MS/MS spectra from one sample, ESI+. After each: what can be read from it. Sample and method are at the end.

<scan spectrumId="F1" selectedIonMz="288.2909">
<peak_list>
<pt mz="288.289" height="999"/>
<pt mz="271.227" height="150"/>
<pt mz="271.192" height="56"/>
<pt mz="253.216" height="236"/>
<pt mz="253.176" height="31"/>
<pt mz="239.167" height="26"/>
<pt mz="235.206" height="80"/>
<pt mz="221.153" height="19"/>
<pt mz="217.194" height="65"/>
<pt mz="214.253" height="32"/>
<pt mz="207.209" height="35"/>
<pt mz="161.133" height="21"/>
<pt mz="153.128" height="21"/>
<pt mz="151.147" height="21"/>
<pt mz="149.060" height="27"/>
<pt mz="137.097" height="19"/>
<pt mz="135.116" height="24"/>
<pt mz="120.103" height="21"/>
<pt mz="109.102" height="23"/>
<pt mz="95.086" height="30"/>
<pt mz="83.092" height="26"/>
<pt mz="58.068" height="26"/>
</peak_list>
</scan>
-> Best ion formula, uncertain: C17H38NO2+. Retention time: 0.8 min.

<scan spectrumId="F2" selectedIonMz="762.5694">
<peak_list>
<pt mz="762.559" height="999" ann="C41H81NO9P+ (precursor)"/>
<pt mz="760.119" height="14"/>
<pt mz="704.577" height="14"/>
<pt mz="703.490" height="46" ann="C38H72O9P+"/>
<pt mz="621.487" height="282" ann="C34H70O7P+"/>
<pt mz="579.493" height="34"/>
<pt mz="577.520" height="41" ann="C37H69O4+"/>
<pt mz="573.487" height="37"/>
<pt mz="502.327" height="12" ann="C26H49NO6P+"/>
<pt mz="184.073" height="121" ann="C5H15NO4P+"/>
</peak_list>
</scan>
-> Tentatively the lipid PS O-35:1 (C41H80NO9P, [M+H]+). Retention time: 5.8 min.

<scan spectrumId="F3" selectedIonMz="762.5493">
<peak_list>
<pt mz="760.137" height="84"/>
<pt mz="186.078" height="297"/>
<pt mz="185.076" height="550"/>
<pt mz="184.073" height="999" ann="C5H15NO4P+"/>
<pt mz="125.000" height="52" ann="C2H6O4P+"/>
</peak_list>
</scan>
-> Best ion formula, uncertain: C44H77NO7P+. Likely class: Glycerophospholipids. Retention time: 6.8 min.

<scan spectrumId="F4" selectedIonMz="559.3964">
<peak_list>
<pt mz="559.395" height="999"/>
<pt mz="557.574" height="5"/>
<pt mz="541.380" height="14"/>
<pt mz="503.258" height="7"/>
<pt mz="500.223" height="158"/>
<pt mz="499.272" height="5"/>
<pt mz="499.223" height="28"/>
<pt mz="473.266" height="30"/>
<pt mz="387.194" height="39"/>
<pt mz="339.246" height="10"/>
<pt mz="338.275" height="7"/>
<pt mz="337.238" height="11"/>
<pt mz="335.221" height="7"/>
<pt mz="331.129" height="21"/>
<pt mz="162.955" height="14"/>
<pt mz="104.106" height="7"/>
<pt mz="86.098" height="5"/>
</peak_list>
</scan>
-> Best ion formula, uncertain: C32H56NaO6+. This ion alone may not settle the call. Retention time: 1.2 min.

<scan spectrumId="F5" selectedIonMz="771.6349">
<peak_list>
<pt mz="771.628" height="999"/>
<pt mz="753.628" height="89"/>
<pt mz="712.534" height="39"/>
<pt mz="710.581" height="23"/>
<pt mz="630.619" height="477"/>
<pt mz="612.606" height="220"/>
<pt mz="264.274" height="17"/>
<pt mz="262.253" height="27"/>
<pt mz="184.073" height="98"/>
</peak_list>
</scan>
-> Neutral losses: H2O to 753.628, C2H8NO4P to 630.619. No confident formula. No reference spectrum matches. Retention time: 8.0 min.

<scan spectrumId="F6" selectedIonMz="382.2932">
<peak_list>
<pt mz="366.232" height="133"/>
<pt mz="365.269" height="360" ann="C22H37O4+"/>
<pt mz="347.257" height="999" ann="C22H35O3+"/>
<pt mz="329.246" height="890" ann="C22H33O2+"/>
<pt mz="322.201" height="62"/>
<pt mz="319.260" height="228"/>
<pt mz="305.245" height="91" ann="C20H33O2+"/>
<pt mz="301.256" height="239"/>
<pt mz="301.138" height="150"/>
<pt mz="299.193" height="90"/>
<pt mz="299.147" height="90"/>
<pt mz="287.232" height="294"/>
<pt mz="281.184" height="218"/>
<pt mz="259.242" height="140" ann="C19H31+"/>
<pt mz="221.118" height="77"/>
<pt mz="177.159" height="69"/>
<pt mz="175.146" height="69"/>
<pt mz="147.115" height="63"/>
<pt mz="145.099" height="84"/>
<pt mz="133.026" height="60"/>
<pt mz="129.067" height="79"/>
<pt mz="88.075" height="98" ann="C4H10NO+"/>
</peak_list>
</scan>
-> Best ion formula, uncertain: C22H40NO4+. Retention time: 0.6 min.

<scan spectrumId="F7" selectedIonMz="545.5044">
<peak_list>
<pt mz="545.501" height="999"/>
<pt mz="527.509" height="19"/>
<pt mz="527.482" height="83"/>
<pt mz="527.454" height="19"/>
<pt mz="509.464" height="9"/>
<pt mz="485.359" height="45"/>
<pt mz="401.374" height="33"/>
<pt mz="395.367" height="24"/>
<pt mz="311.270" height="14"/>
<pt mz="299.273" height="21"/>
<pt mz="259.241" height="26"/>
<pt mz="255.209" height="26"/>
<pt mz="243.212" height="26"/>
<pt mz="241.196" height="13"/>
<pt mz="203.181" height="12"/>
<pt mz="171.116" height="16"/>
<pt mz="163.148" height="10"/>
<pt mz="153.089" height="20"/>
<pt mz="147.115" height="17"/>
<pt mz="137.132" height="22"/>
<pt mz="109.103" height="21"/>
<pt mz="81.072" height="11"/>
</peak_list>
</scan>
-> Fragments with one fitting formula: 163.148 C12H19+, 137.132 C10H17+. No confident formula. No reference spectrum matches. Retention time: 5.0 min.

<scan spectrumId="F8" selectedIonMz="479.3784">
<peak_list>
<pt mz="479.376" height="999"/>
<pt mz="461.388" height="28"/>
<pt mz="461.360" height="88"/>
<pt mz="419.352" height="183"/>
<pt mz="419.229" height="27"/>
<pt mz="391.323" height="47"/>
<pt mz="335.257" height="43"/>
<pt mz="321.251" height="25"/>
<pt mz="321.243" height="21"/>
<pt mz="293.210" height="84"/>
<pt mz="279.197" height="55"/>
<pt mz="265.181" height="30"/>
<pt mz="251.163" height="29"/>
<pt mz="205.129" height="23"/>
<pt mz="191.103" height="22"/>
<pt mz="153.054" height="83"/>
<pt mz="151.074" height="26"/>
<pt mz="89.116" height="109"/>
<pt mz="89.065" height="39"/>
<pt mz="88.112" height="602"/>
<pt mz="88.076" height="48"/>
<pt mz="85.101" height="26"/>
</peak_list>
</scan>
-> Fragments with one fitting formula: 88.112 C5H14N+, 88.076 C4H10NO+. No confident formula. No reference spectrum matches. Retention time: 4.2 min.

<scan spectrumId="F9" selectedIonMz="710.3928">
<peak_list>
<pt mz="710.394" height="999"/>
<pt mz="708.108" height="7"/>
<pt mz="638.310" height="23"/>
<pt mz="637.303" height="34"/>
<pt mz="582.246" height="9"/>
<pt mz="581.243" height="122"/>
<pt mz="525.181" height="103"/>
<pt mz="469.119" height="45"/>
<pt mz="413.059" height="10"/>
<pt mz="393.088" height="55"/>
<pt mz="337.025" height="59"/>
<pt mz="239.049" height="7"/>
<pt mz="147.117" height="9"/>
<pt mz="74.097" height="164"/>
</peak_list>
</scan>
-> Fragments with one fitting formula: 147.117 C11H15+, 74.097 C4H12N+. No confident formula. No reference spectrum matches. Retention time: 2.7 min.

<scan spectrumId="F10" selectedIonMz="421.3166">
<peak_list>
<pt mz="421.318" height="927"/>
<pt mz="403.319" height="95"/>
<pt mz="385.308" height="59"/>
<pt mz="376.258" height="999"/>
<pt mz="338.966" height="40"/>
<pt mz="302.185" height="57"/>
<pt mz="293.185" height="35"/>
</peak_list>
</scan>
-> Neutral losses: C2H7N to 376.258. Ranked ion formulas (unconfirmed): C23H41N4O3+ (56% of fragment height). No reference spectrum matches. Retention time: 0.9 min.

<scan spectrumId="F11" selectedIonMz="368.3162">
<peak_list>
<pt mz="368.316" height="999" ann="C22H42NO3+ (precursor)"/>
<pt mz="351.235" height="69"/>
<pt mz="350.302" height="147"/>
<pt mz="228.196" height="301" ann="C13H26NO2+"/>
<pt mz="211.164" height="13"/>
<pt mz="193.158" height="200" ann="C13H21O+"/>
<pt mz="175.149" height="115"/>
<pt mz="151.148" height="68" ann="C11H19+"/>
<pt mz="133.109" height="74"/>
<pt mz="128.952" height="21"/>
<pt mz="123.116" height="46" ann="C9H15+"/>
<pt mz="95.086" height="54" ann="C7H11+"/>
<pt mz="89.114" height="52"/>
<pt mz="88.115" height="106"/>
<pt mz="81.072" height="40"/>
<pt mz="79.057" height="25"/>
<pt mz="55.055" height="14" ann="C4H7+"/>
</peak_list>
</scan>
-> Best ion formula, uncertain: C22H42NO3+. This spectrum alone may not be enough to confirm it. Retention time: 3.1 min.

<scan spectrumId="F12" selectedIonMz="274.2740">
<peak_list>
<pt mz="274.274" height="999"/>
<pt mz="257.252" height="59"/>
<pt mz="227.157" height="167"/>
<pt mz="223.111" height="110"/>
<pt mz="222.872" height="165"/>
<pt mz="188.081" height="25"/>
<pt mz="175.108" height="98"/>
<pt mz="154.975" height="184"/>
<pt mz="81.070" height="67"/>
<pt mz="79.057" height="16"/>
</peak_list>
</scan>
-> Best ion formula, uncertain: C16H36NO2+. Retention time: 2.2 min.

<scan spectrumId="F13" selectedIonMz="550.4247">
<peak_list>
<pt mz="550.423" height="999" ann="C29H61NO6P+ (precursor)"/>
<pt mz="532.411" height="137" ann="C29H59NO5P+"/>
<pt mz="507.392" height="14"/>
<pt mz="491.408" height="20"/>
<pt mz="476.387" height="57" ann="C26H55NO4P+"/>
<pt mz="396.421" height="142" ann="C26H54NO+"/>
<pt mz="378.407" height="293" ann="C26H52N+"/>
<pt mz="227.159" height="9"/>
<pt mz="223.113" height="9"/>
<pt mz="222.874" height="10"/>
<pt mz="155.009" height="14" ann="C3H8O5P+"/>
</peak_list>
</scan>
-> Likely formula C29H60NO6P ([M+H]+, ion C29H61NO6P+). Retention time: 5.7 min.

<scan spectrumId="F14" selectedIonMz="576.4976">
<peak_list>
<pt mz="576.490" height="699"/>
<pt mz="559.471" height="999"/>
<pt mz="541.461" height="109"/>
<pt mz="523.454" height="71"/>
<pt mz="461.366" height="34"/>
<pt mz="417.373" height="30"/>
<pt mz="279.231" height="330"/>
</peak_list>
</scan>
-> Neutral losses: NH3 to 559.471, H2O + NH3 to 541.461. No confident formula. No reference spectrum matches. Retention time: 3.8 min.

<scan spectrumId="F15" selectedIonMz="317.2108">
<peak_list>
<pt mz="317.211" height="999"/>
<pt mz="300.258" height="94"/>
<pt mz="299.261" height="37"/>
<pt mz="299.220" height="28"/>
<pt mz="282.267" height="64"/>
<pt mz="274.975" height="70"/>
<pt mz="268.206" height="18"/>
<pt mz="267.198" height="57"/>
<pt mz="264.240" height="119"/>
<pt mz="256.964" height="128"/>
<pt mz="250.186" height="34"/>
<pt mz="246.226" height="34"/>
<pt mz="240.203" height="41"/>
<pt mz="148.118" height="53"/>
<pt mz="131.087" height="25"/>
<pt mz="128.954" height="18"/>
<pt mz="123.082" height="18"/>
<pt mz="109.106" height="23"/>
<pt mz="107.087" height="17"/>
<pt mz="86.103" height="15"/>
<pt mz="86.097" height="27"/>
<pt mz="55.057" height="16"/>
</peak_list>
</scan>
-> Fragments with one fitting formula: 86.097 C5H12N+. No confident formula. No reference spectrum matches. Retention time: 0.8 min.

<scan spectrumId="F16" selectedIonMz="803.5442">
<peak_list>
<pt mz="803.540" height="374" ann="C48H76NaO8+ (precursor)"/>
<pt mz="659.322" height="39"/>
<pt mz="413.265" height="999" ann="C24H38NaO4+"/>
</peak_list>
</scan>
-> Best ion formula, uncertain: C48H76NaO8+. Retention time: 3.4 min.

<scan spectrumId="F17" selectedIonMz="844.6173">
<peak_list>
<pt mz="844.615" height="999" ann="C48H88NNaO7P+ (precursor)"/>
<pt mz="841.891" height="6"/>
<pt mz="815.105" height="7"/>
<pt mz="786.656" height="5"/>
<pt mz="786.599" height="106"/>
<pt mz="785.543" height="136" ann="C45H79NaO7P+"/>
<pt mz="773.590" height="6"/>
<pt mz="682.631" height="8"/>
<pt mz="661.550" height="23"/>
<pt mz="647.624" height="7"/>
<pt mz="639.568" height="14"/>
<pt mz="184.074" height="122"/>
<pt mz="125.000" height="6"/>
<pt mz="86.097" height="12" ann="C5H12N+"/>
</peak_list>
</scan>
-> Likely formula C48H88NO7P ([M+Na]+, ion C48H88NNaO7P+). Retention time: 7.7 min.

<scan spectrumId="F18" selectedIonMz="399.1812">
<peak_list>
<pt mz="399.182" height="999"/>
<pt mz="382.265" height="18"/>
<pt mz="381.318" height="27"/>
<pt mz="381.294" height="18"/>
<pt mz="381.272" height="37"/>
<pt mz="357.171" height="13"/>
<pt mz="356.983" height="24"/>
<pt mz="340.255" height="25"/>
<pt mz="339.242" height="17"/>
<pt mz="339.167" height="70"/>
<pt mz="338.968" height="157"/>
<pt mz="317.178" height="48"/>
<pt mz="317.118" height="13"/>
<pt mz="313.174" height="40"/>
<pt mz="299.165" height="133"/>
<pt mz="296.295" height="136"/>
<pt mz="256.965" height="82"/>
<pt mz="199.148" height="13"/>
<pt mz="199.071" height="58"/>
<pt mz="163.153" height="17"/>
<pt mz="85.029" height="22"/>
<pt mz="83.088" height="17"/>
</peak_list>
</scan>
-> Fragments with one fitting formula: 85.029 C4H5O2+. No confident formula. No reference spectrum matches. Retention time: 1.5 min.

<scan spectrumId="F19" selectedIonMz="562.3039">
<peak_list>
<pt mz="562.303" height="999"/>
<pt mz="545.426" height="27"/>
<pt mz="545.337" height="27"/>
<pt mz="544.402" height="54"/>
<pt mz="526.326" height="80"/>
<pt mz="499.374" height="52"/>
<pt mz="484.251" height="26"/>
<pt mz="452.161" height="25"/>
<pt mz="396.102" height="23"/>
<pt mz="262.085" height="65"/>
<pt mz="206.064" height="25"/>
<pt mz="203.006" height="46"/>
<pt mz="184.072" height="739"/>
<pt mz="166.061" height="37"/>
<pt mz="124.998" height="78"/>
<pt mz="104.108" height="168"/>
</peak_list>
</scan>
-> Neutral losses: HCl to 526.326. Fragments with one fitting formula: 104.108 C5H14NO+. No confident formula. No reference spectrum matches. Retention time: 1.3 min.

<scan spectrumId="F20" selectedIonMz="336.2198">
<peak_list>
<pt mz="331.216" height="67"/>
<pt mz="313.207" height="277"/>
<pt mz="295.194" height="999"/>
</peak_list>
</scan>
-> Ranked ion formulas (unconfirmed): C16H34NO4S+ (50% of fragment height). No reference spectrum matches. Retention time: 2.2 min.

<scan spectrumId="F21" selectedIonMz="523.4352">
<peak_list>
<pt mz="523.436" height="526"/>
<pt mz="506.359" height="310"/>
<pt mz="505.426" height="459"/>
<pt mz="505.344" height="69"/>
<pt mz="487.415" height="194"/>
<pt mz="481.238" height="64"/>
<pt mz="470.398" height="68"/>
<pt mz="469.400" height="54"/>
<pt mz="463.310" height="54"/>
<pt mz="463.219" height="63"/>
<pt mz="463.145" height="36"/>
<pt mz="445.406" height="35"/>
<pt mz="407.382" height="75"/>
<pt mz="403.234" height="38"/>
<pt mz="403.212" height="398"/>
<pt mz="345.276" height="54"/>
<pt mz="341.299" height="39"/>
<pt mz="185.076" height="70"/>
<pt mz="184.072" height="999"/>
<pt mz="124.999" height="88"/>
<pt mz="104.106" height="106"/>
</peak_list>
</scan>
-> Neutral losses: H2O to 505.426, 2 H2O to 487.415. Fragments with one fitting formula: 104.106 C5H14NO+. No confident formula. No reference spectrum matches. Retention time: 2.3 min.

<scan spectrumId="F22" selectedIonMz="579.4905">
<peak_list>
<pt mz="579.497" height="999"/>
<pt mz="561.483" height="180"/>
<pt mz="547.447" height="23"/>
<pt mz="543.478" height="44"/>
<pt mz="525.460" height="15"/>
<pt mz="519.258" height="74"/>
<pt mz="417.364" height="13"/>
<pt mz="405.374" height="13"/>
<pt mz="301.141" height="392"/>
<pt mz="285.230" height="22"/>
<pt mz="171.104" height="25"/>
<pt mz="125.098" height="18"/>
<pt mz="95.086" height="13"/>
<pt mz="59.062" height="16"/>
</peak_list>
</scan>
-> Ranked ion formulas (unconfirmed): C31H67N2O7+ (60% of fragment height). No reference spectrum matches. Retention time: 2.9 min.

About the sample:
Organism: Homo sapiens
Study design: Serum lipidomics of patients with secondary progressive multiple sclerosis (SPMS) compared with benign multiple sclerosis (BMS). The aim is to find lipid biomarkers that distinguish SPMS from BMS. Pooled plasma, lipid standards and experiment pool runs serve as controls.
Preparation in this study: Serum lipid extraction.
Sample metadata: clinical group: secondary progressive multiple sclerosis; method: LC-QTOF positive mode; material: serum
Project: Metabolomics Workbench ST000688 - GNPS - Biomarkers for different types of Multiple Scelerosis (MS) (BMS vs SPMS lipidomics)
